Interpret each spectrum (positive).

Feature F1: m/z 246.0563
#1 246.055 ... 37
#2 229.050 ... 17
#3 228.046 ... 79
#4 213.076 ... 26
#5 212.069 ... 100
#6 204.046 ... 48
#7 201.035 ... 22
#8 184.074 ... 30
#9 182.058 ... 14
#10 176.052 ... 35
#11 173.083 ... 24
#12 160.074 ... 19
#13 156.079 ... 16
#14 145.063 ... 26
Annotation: Ranked ion formulas (unconfirmed): C13H12NO2S+ (89% of fragment height). Assuming C13H12NO2S+: fragments: 228.046 C13H10NOS+, 212.069 C13H10NO2+, 204.046 C11H10NOS+, 201.035 C12H9OS+, 184.074 C12H10NO+, 182.058 C12H8NO+, 176.052 C10H10NS+, 160.074 C10H10NO+, 156.079 C11H10N+, 145.063 C10H9O+. Losses from the precursor: H2O to 228.046, H2S to 212.069, C2H2O to 204.046, CH3NO to 201.035. Observed at 4.3 min.

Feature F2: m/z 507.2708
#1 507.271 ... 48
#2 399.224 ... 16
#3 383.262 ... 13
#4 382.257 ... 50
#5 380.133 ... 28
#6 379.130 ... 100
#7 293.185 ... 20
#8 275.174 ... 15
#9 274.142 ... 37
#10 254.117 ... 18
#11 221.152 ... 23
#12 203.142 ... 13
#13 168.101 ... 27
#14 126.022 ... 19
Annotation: Tentative composition C23H43N2O8S+. Observed at 4.1 min.
Candidates for C23H42N2O8S [M+H]+, with the chance of each: C[N+](C)(C)CC(CC(=O)[O-])OC(=O)CCCCCCCC=CCCCC(=O)NCCS(=O)(=O)O (in silico) (18%); not listed (82%)
Assigned peaks: 221.152: C14H21O2+; 203.142: C14H19O+; 168.101: C9H14NO2+; 126.022: C2H8NO3S+

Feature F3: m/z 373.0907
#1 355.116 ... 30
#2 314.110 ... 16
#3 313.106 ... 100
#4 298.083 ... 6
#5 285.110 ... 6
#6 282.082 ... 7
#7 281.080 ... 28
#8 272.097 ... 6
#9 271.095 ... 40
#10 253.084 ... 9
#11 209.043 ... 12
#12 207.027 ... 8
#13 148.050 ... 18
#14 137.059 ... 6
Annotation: Tentatively COc1c2c(cc3ccc(=O)oc13)OC(c1ccc(O)c(O)c1)C(CO)O2 or a related isomer (C19H16O8, [M+H]+). Class: Coumarinolignans. Observed at 4.0 min.
Candidates for C19H16O8 [M+H]+, with the chance of each: COc1c2c(cc3ccc(=O)oc13)OC(c1ccc(O)c(O)c1)C(CO)O2 (14%); COc1cc2ccc(=O)oc2c2c1OC(c1ccc(O)c(O)c1)C(CO)O2 (in silico) (5%); COc1cc2ccc(=O)oc2c2c1OC(CO)C(c1ccc(O)c(O)c1)O2 (in silico) (4%); not listed (77%)
Assigned peaks: 285.110: C17H17O4+; 281.080: C17H13O4+; 271.095: C16H15O4+; 253.084: C16H13O3+; 209.043: C10H9O5+; 207.027: C10H7O5+; 137.059: C8H9O2+

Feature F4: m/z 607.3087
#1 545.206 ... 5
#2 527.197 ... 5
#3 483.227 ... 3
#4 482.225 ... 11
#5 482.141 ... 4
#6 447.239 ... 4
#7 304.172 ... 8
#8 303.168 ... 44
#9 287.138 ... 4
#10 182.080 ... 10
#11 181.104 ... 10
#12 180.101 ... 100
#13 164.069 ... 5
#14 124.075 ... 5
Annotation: Ion C33H43N4O7+, likely [M+H]+ of C33H42N4O7; structure open. Class: Tetrapyrroles and derivatives. Observed at 4.6 min.
Assigned peaks: 303.168: C17H23N2O3+; 287.138: C16H19N2O3+; 182.080: C9H12NO3+; 180.101: C10H14NO2+; 164.069: C9H10NO2+; 124.075: C7H10NO+

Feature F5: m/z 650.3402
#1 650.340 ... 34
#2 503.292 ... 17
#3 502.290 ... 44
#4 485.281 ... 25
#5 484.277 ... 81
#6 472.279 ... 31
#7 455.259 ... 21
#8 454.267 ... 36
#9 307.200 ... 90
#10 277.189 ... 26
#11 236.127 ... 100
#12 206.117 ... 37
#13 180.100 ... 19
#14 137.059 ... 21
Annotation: No confident match or formula. Observed at 4.4 min.

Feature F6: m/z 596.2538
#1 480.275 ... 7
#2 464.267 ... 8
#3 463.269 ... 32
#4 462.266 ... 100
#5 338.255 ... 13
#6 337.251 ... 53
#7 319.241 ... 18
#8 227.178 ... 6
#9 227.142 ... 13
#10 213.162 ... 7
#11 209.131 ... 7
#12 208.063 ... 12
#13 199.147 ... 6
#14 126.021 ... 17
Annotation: Tentatively 3-Sulfocholyltaurine, CC(CCC(=O)NCCS(=O)(=O)O)C1CCC2C3C(O)CC4CC(OS(=O)(=O)O)CCC4(C)C3CC(O)C12C or a related isomer (C26H45NO10S2, [M+H]+). Class: Steroids and steroid derivatives. Observed at 4.1 min.
Candidates for C26H45NO10S2 [M+H]+, with the chance of each: 3-Sulfocholyltaurine, CC(CCC(=O)NCCS(=O)(=O)O)C1CCC2C3C(O)CC4CC(OS(=O)(=O)O)CCC4(C)C3CC(O)C12C (40%); CC(CCC(=O)NCCS(=O)(=O)O)C1CCC2C3C(OS(=O)(=O)O)CC4CC(O)CCC4(C)C3CC(O)C12C (13%); CC(CCC(=O)NCCS(=O)(=O)O)C1CCC2C3C(OS(=O)(=O)O)C(O)C4CC(O)CCC4(C)C3CCC12C (6%); not listed (41%)
Assigned peaks: 227.178: C17H23+; 227.142: C16H19O+; 213.162: C16H21+; 209.131: C16H17+; 208.063: C7H14NO4S+; 199.147: C15H19+; 126.021: C2H8NO3S+

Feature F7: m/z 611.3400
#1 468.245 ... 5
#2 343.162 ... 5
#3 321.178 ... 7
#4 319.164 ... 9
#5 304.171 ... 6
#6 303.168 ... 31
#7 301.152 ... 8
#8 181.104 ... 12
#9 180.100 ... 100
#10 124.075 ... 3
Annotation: Ion C33H47N4O7+, likely [M+H]+ of C33H46N4O7; structure open. Class: Tetrapyrroles and derivatives. Observed at 4.8 min.
Assigned peaks: 180.100: C10H14NO2+

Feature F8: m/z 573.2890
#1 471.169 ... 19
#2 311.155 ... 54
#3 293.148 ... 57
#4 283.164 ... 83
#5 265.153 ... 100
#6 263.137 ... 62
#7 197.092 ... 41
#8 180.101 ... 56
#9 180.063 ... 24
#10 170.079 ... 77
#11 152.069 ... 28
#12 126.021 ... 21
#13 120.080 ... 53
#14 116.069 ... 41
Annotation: Small ions: 116.069 C5H10NO2+. Observed at 4.5 min.

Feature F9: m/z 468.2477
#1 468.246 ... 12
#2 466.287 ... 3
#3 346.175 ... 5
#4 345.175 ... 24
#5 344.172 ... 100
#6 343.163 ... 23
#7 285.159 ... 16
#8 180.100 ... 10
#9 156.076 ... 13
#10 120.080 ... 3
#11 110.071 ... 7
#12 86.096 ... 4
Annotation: Ranked ion formulas (unconfirmed): C26H34N3O5+ (94% of fragment height). Observed at 4.1 min.

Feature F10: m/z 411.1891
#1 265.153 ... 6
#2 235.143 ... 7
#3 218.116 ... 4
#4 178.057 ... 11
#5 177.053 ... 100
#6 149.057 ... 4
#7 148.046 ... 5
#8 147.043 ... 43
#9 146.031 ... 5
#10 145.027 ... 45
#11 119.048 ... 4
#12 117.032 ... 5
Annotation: Likely COc1cc(C=CC(=O)NCCCCNC(=O)C=Cc2ccc(O)cc2)ccc1O (C23H26N2O5, [M+H]+). Class: Cinnamic acids and derivatives. Observed at 4.2 min.
Candidates for C23H26N2O5 [M+H]+, with the chance of each: COc1cc(C=CC(=O)NCCCCNC(=O)C=Cc2ccc(O)cc2)ccc1O (72%); Coumaroyl feruloylputrescine, COc1cc(C=CC(=O)N(CCCCN)C(=O)C=Cc2ccc(O)cc2)ccc1O (4%); not listed (24%)
Assigned peaks: 265.153: C14H21N2O3+; 235.143: C13H19N2O2+; 218.116: C13H16NO2+; 177.053: C10H9O3+ feruloyl acylium; 147.043: C9H7O2+ coumaroyl acylium; 145.027: C9H5O2+; 119.048: C8H7O+; 117.032: C8H5O+

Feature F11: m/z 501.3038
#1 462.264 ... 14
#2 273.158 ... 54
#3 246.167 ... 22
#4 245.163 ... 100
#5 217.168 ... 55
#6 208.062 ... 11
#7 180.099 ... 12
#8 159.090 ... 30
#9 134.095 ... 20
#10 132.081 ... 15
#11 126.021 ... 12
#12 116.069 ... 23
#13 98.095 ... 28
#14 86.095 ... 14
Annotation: Small ions: 116.069 C5H10NO2+, 98.095 C6H12N+, 86.095 C5H12N+. Observed at 4.5 min.

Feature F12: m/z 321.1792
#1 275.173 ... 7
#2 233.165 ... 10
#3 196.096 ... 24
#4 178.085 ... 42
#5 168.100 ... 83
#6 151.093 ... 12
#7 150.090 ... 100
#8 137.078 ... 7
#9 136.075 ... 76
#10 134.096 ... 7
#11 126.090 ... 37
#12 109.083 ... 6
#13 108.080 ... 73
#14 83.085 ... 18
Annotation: Ion C17H25N2O4+, likely [M+H]+ of C17H24N2O4; structure open. Observed at 4.1 min.
Assigned peaks: 275.173: C16H23N2O2+; 233.165: C14H21N2O+; 196.096: C10H14NO3+; 178.085: C10H12NO2+; 168.100: C9H14NO2+; 150.090: C9H12NO+; 136.075: C8H10NO+; 134.096: C9H12N+; 126.090: C7H12NO+; 108.080: C7H10N+; 83.085: C6H11+

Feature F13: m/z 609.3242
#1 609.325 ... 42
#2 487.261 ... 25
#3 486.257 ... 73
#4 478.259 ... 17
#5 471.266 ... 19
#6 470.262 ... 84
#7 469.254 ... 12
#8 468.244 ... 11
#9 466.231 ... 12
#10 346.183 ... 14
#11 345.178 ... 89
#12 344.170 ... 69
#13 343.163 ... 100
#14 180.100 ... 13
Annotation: Tentative composition C33H45N4O7+. Observed at 4.0 min.
Assigned peaks: 609.325: precursor; 478.259: C29H36NO5+; 469.254: C28H37O6+; 468.244: C26H34N3O5+; 180.100: C10H14NO2+

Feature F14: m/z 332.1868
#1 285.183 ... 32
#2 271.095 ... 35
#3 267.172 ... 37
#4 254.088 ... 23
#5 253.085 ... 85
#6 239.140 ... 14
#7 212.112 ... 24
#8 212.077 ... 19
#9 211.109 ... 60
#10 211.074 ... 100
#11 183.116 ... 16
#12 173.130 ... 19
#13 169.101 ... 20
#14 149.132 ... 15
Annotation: Likely calcium adduct ion: CaC18H30NO2+. Observed at 4.3 min.

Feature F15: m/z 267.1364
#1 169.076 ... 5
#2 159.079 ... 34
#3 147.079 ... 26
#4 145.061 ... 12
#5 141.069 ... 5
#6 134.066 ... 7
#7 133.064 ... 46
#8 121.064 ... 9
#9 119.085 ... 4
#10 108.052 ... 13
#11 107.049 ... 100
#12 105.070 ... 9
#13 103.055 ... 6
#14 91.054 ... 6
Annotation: Ion C18H19O2+, likely [M+H]+ of C18H18O2; structure open. Observed at 4.1 min.
Candidates for C18H18O2 [M+H]+, with the chance of each: 4b,5,6,10b,11,12-hexahydrochrysene-2,8-diol, Oc1ccc2c(c1)CCC1c3ccc(O)cc3CCC21 (8%); Oc1ccc2c(c1)CCC1(C2)Cc2ccc(O)cc2C1 (5%); Oc1ccc2c(c1)CC1(CC2)Cc2ccc(O)cc2C1 (4%); not listed (83%)
Assigned peaks: 159.079: C11H11O+; 147.079: C10H11O+; 141.069: C11H9+; 133.064: C9H9O+; 121.064: C8H9O+; 119.085: C9H11+; 107.049: C7H7O+; 105.070: C8H9+; 103.055: C8H7+; 91.054: C7H7+

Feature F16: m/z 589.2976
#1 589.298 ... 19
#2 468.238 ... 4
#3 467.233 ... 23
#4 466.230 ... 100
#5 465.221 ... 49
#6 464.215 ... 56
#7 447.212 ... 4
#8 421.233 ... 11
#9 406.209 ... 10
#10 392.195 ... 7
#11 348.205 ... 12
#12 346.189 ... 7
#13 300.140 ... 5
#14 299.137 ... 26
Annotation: Ion C33H41N4O6+, likely [M+H]+ of C33H40N4O6; structure open. Class: Tetrapyrroles and derivatives. Observed at 4.8 min.
Candidates for C33H40N4O6 [M+H]+, with the chance of each: CC=C1C(=CC2=NC(=Cc3[nH]c(CC4NC(=O)C(CC)=C4C)c(C)c3CCC(=O)O)C(CCC(=O)O)=C2C)NC(=O)C1C (in silico) (13%); not listed (87%)
Assigned peaks: 589.298: precursor; 465.221: C28H33O6+; 447.212: C28H31O5+; 406.209: C24H28N3O3+; 348.205: C22H26N3O+; 346.189: C22H24N3O+; 299.137: C17H19N2O3+

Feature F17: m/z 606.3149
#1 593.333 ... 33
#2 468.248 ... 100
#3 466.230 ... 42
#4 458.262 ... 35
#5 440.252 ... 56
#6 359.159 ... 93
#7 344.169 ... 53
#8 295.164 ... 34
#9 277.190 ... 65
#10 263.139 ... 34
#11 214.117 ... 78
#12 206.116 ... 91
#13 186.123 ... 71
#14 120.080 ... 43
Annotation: No confident match or formula. Observed at 4.2 min.

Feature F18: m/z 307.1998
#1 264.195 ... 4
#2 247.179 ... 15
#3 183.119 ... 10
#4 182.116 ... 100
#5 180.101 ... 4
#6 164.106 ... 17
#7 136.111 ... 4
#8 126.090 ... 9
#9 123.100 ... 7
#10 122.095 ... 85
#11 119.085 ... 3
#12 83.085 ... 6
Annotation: Tentative composition C17H27N2O3+. Observed at 4.5 min.
Assigned peaks: 264.195: C16H26NO2+; 247.179: C15H23N2O+; 182.116: C10H16NO2+; 164.106: C10H14NO+; 126.090: C7H12NO+; 122.095: C8H12N+; 83.085: C6H11+

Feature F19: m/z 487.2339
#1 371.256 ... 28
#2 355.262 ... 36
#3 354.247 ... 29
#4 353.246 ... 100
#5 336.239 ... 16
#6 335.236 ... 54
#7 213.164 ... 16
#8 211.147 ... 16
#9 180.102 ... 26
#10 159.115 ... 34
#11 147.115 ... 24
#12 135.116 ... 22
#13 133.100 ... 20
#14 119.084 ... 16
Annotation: Ion C24H39O8S+, likely [M+H]+ of C24H38O8S; structure open. Class: Steroids and steroid derivatives. Observed at 4.7 min.
Candidates for C24H38O8S [M+H]+, with the chance of each: CC(CCC(=O)O)C1CCC2C3C(=O)C(O)C4CC(OS(=O)(=O)O)CCC4(C)C3CCC12C (in silico) (6%); CC(CCC(=O)O)C1CCC2C3C(=O)C(OS(=O)(=O)O)C4CC(O)CCC4(C)C3CCC12C (in silico) (4%); not listed (90%)
Assigned peaks: 371.256: C21H39O3S+; 355.262: C21H39O2S+; 353.246: C21H37O2S+; 335.236: C21H35OS+; 211.147: C16H19+; 159.115: C12H15+; 147.115: C11H15+; 135.116: C10H15+; 133.100: C10H13+; 119.084: C9H11+

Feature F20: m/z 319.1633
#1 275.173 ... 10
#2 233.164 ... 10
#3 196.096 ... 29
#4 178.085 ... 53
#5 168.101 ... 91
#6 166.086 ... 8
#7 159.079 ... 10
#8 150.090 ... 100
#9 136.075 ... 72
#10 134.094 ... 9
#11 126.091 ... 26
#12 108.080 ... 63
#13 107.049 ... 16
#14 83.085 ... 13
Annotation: Tentative composition C17H23N2O4+. Observed at 4.1 min.
Assigned peaks: 275.173: C16H23N2O2+; 233.164: C14H21N2O+; 196.096: C10H14NO3+; 178.085: C10H12NO2+; 168.101: C9H14NO2+; 166.086: C9H12NO2+; 159.079: C11H11O+; 150.090: C9H12NO+; 136.075: C8H10NO+; 134.094: C9H12N+; 126.091: C7H12NO+; 108.080: C7H10N+; 107.049: C7H7O+; 83.085: C6H11+

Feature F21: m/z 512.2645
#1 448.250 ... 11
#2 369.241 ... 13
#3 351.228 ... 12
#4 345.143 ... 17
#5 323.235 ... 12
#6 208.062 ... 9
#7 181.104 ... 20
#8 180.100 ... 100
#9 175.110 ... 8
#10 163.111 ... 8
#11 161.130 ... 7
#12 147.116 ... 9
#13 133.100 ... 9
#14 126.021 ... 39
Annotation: Tentative composition C26H42NO7S+. Observed at 4.4 min.
Assigned peaks: 448.250: C25H38NO4S+; 351.228: C24H31O2+; 208.062: C7H14NO4S+; 180.100: C10H14NO2+; 175.110: C12H15O+; 163.111: C11H15O+; 161.130: C12H17+; 147.116: C11H15+; 133.100: C10H13+; 126.021: C2H8NO3S+

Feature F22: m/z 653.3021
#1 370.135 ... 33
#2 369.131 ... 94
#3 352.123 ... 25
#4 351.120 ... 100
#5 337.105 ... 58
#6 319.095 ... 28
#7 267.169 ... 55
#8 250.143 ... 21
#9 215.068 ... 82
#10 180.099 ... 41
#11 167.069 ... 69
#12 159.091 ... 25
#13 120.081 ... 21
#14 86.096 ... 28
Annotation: Small ions: 86.096 C5H12N+. Commonly read as 86.096 (leucine or isoleucine immonium), though other structures fit. Observed at 4.3 min.

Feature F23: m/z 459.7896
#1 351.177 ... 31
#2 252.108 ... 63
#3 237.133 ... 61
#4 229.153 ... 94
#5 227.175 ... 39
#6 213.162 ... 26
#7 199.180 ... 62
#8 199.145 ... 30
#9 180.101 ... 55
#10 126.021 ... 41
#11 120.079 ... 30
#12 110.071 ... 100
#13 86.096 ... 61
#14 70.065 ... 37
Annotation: Small ions: 86.096 C5H12N+, 70.065 C4H8N+. Commonly read as 86.096 (leucine or isoleucine immonium), 70.065 (proline immonium), though other structures fit. Observed at 3.9 min.

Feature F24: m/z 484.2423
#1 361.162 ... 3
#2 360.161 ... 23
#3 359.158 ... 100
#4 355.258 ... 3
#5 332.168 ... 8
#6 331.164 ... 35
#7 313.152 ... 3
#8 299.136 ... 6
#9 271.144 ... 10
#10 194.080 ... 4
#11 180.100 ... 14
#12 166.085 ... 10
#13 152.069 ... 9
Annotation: Tentative composition C26H34N3O6+. Observed at 4.6 min.
Assigned peaks: 299.136: C17H19N2O3+; 194.080: C10H12NO3+; 180.100: C10H14NO2+; 166.085: C9H12NO2+; 152.069: C8H10NO2+

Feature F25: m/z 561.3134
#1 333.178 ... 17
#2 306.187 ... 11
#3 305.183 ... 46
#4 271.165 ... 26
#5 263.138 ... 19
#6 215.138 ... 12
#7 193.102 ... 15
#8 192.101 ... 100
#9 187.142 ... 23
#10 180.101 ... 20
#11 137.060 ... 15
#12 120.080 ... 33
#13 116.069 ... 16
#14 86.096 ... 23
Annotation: Small ions: 116.069 C5H10NO2+, 86.096 C5H12N+. Commonly read as 86.096 (leucine or isoleucine immonium), though other structures fit. Observed at 4.2 min.

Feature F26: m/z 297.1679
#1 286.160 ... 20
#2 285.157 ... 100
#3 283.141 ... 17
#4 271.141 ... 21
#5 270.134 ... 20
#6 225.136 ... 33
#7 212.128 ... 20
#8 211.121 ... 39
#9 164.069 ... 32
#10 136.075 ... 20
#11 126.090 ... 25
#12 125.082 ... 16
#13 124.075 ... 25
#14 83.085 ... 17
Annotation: Tentative composition C16H25O5+. A better scan would help confirm this. Some main peaks are unassigned, so the spectrum may be mixed. Observed at 4.3 min.

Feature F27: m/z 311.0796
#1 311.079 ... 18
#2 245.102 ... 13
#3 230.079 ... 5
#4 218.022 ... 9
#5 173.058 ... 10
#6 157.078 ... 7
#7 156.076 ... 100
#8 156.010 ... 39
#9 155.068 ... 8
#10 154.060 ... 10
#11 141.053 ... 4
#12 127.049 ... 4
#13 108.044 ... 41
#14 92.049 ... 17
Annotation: Likely Sulfadimethoxine, COc1cc(NS(=O)(=O)c2ccc(N)cc2)nc(OC)n1 (C12H14N4O4S, [M+H]+). Observed at 4.0 min.
Candidates for C12H14N4O4S [M+H]+, with the chance of each: Sulfadimethoxine, COc1cc(NS(=O)(=O)c2ccc(N)cc2)nc(OC)n1 (79%); sulphamoprine, COc1cc(OC)nc(NS(=O)(=O)c2ccc(N)cc2)n1 (9%); Sulfadoxine, COc1ncnc(NS(=O)(=O)c2ccc(N)cc2)c1OC (5%); not listed (7%)
Assigned peaks: 311.079: precursor; 245.102: C12H13N4O2+; 218.022: C6H8N3O4S+; 156.076: C6H10N3O2+; 156.010: C6H6NO2S+; 154.060: C6H8N3O2+; 127.049: C5H7N2O2+; 108.044: C6H6NO+; 92.049: C6H6N+

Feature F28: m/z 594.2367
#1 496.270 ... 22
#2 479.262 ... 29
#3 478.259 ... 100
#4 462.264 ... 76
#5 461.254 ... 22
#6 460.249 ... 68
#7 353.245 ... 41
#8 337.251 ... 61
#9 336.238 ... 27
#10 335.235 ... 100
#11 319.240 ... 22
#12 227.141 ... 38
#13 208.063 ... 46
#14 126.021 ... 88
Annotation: Tentative composition C26H44NO10S2+. Class: Steroids and steroid derivatives. Observed at 3.9 min.
Candidates for C26H43NO10S2 [M+H]+, with the chance of each: CC(CCC(=O)NCCS(=O)(=O)O)C1CCC2C3C(O)C=C4CC(OS(=O)(=O)O)CCC4(C)C3CC(O)C12C (30%); not listed (70%)
Assigned peaks: 496.270: C26H42NO6S+; 227.141: C16H19O+; 208.063: C7H14NO4S+; 126.021: C2H8NO3S+

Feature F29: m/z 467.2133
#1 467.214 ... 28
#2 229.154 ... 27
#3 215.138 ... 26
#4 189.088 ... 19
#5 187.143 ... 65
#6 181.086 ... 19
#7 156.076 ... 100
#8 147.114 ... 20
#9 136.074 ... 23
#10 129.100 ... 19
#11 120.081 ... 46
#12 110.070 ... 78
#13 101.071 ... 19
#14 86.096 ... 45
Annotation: Ion C24H32N2NaO6+, likely [M+Na]+ of C24H32N2O6; structure open. This ion alone may not settle the call. Observed at 3.9 min.
Assigned peaks: 467.214: precursor; 181.086: C10H13O3+; 156.076: C9H11NNa+; 129.100: C6H13N2O+; 120.081: C8H10N+; 101.071: C4H9N2O+; 86.096: C5H12N+

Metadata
Organism: Mus musculus
Mass spectrometer: maXis
Preparation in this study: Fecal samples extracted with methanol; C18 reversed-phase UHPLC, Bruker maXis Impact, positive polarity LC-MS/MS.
Material: feces
Extract: methanol
Method: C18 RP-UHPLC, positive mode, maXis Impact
Dataset: SEED Mouse Fecal
